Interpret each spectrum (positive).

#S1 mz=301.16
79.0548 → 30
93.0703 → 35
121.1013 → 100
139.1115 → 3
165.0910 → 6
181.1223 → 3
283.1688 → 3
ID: By mass alone: 121.1013 C9H13+, 93.0703 C7H9+, 79.0548 C6H7+. RT = 5.3 min

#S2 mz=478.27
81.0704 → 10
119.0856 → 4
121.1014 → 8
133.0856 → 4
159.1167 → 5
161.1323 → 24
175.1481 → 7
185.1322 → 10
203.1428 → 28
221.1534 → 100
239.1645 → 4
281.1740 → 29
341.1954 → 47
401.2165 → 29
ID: By mass alone: 161.1323 C12H17+, 121.1014 C9H13+, 81.0704 C6H9+. RT = 5.4 min

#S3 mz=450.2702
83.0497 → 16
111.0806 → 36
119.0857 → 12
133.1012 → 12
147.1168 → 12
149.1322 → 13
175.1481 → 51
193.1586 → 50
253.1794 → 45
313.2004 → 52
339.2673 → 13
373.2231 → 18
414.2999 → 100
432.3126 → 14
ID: By mass alone: 149.1322 C11H17+, 147.1168 C11H15+, 119.0857 C9H11+, 111.0806 C7H11O+, 83.0497 C5H7O+. RT = 5.4 min

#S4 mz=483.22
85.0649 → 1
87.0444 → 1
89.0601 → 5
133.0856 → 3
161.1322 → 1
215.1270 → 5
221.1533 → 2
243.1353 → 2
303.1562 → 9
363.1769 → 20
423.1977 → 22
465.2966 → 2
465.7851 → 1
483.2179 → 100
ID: By mass alone: 161.1322 C12H17+, 89.0601 C4H9O2+. Often a marker: 89.0601 (polyethylene glycol unit); isomers are possible. RT = 5.4 min

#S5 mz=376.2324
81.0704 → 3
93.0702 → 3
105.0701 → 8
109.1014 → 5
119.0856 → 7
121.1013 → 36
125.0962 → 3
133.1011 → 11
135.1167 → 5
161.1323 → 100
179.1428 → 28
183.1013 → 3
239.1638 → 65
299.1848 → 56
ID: By mass alone: 161.1323 C12H17+, 121.1013 C9H13+, 119.0856 C9H11+, 109.1014 C8H13+, 105.0701 C8H9+. RT = 5.4 min

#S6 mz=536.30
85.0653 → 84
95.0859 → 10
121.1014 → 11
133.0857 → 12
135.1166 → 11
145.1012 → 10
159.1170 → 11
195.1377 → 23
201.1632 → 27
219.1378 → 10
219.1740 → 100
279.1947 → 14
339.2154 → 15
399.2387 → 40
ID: By mass alone: 159.1170 C12H15+, 145.1012 C11H13+, 135.1166 C10H15+, 121.1014 C9H13+, 95.0859 C7H11+, 85.0653 C5H9O+. RT = 5.4 min

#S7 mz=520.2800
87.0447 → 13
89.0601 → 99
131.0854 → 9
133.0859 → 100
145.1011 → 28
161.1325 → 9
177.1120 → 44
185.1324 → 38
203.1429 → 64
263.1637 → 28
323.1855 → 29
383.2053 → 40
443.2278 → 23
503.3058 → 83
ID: By mass alone: 161.1325 C12H17+, 145.1011 C11H13+, 131.0854 C10H11+, 89.0601 C4H9O2+, 87.0447 C4H7O2+. Often a marker: 89.0601 (polyethylene glycol unit); isomers are possible. RT = 5.4 min

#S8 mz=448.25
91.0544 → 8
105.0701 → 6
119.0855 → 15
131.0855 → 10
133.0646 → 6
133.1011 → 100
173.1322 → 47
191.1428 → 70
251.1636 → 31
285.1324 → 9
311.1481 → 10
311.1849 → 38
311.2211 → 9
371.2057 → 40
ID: By mass alone: 173.1322 C13H17+, 131.0855 C10H11+, 119.0855 C9H11+, 105.0701 C8H9+, 91.0544 C7H7+. RT = 5.4 min

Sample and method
Organism: Homo sapiens
MS platform: Q Exactive
Run details: material: feces; method: Q Exactive
Title: AMG SeedGrant
